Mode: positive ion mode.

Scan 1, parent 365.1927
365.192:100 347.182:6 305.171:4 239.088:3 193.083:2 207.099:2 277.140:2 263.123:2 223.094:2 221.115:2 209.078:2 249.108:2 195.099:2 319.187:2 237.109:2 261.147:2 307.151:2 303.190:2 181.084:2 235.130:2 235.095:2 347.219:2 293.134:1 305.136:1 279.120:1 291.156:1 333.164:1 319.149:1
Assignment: Tentative composition C18H30NaO6+. Estimated probability 0.58. RT = 6.6 min.
Assigned peaks: 193.083 = C9H14NaO3+; 195.099 = C9H16NaO3+; 207.099 = C10H16NaO3+; 209.078 = C9H14NaO4+; 221.115 = C11H18NaO3+; 223.094 = C10H16NaO4+; 235.130 = C12H20NaO3+; 237.109 = C11H18NaO4+; 239.088 = C10H16NaO5+; 249.108 = C12H18NaO4+; 277.140 = C14H22NaO4+; 279.120 = C13H20NaO5+; 291.156 = C15H24NaO4+; 305.136 = C15H22NaO5+; 305.171 = C16H26NaO4+; 307.151 = C15H24NaO5+; 319.187 = C17H28NaO4+; 347.182 = C18H28NaO5+; 365.192 = C18H30NaO6+ (precursor)

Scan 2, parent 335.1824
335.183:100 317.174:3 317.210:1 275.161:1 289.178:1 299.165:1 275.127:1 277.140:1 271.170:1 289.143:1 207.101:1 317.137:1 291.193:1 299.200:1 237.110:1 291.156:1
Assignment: Tentative composition C17H28NaO5+. This spectrum alone may not be enough to confirm it. RT = 6.6 min

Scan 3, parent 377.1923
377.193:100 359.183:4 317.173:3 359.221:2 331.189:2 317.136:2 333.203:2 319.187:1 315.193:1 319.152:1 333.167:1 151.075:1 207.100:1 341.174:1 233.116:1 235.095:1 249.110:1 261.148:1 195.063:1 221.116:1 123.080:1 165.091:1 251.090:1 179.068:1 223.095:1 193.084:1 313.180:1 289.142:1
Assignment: Tentative composition C19H30NaO6+. Estimated probability 0.59. RT = 6.7 min.
Assigned peaks: 123.080 = C8H11O+; 151.075 = C9H11O2+; 165.091 = C10H13O2+; 179.068 = C8H12NaO3+; 193.084 = C9H14NaO3+; 195.063 = C8H12NaO4+; 207.100 = C12H15O3+; 221.116 = C13H17O3+; 223.095 = C12H15O4+; 233.116 = C14H17O3+; 235.095 = C13H15O4+; 261.148 = C16H21O3+; 289.142 = C17H21O4+; 315.193 = C18H28NaO3+; 319.187 = C17H28NaO4+; 333.167 = C17H26NaO5+; 333.203 = C18H30NaO4+; 359.183 = C19H28NaO5+; 377.193 = C19H30NaO6+ (precursor)

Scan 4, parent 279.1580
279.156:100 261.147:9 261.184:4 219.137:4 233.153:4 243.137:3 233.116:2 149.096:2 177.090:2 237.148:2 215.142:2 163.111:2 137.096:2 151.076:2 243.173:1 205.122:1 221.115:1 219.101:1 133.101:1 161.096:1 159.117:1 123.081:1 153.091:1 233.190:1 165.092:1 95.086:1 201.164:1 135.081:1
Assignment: Precursor loses H2O to 261.147, 2 H2O to 243.137, CH2O2 to 233.153, C2H4O2 to 219.137. Low-mass fragments fit 163.111 C11H15O+, 153.091 C9H13O2+, 149.096 C10H13O+, 137.096 C9H13O+, 133.101 C10H13+, 123.081 C8H11O+, 95.086 C7H11+. RT = 6.7 min

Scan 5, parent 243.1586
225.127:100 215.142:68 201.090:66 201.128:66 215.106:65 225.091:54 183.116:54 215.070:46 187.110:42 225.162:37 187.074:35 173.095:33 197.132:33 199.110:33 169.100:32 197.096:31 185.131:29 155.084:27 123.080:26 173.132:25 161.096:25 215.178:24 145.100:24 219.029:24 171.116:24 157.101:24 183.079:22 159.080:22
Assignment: Tentative composition C13H23O4+. Another ion of the same compound would help confirm this. RT = 6.7 min

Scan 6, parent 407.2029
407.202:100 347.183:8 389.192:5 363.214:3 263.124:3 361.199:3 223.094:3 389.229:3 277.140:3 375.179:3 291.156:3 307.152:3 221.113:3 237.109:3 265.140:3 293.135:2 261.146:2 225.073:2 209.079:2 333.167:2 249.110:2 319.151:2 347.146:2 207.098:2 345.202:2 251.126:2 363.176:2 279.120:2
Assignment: Tentative composition C20H32NaO7+. Estimated probability 0.88. RT = 6.8 min.
Assigned peaks: 207.098 = C10H16NaO3+; 209.079 = C9H14NaO4+; 221.113 = C11H18NaO3+; 223.094 = C10H16NaO4+; 225.073 = C9H14NaO5+; 237.109 = C11H18NaO4+; 251.126 = C12H20NaO4+; 261.146 = C14H22NaO3+; 263.124 = C13H20NaO4+; 265.140 = C13H22NaO4+; 277.140 = C14H22NaO4+; 279.120 = C13H20NaO5+; 291.156 = C15H24NaO4+; 293.135 = C14H22NaO5+; 307.152 = C15H24NaO5+; 319.151 = C16H24NaO5+; 333.167 = C17H26NaO5+; 345.202 = C19H30NaO4+; 347.146 = C17H24NaO6+; 347.183 = C18H28NaO5+; 363.176 = C18H28NaO6+; 363.214 = C19H32NaO5+; 389.192 = C20H30NaO6+; 407.202 = C20H32NaO7+ (precursor)

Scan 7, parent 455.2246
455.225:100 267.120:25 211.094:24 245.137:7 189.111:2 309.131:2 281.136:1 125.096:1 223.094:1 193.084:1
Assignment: Tentative composition C21H36NaO9+. RT = 6.8 min.
Assigned peaks: 189.111 = C9H17O4+; 211.094 = C9H16NaO4+; 245.137 = C12H21O5+; 267.120 = C12H20NaO5+; 309.131 = C14H22NaO6+; 455.225 = C21H36NaO9+ (precursor)

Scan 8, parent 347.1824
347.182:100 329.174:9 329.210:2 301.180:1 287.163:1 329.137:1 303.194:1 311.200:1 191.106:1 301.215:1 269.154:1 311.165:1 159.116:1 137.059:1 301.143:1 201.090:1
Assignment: Tentative composition C18H28NaO5+. Another ion of the same compound would help confirm this. RT = 6.8 min

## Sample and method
Source given for the study: environmental samples
Mass spectrometer: LTQ Orbitrap Elite
Study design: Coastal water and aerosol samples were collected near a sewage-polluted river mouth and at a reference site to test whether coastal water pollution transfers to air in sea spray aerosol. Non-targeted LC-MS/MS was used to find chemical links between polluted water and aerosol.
Material: sea spray aerosol on filter
Study: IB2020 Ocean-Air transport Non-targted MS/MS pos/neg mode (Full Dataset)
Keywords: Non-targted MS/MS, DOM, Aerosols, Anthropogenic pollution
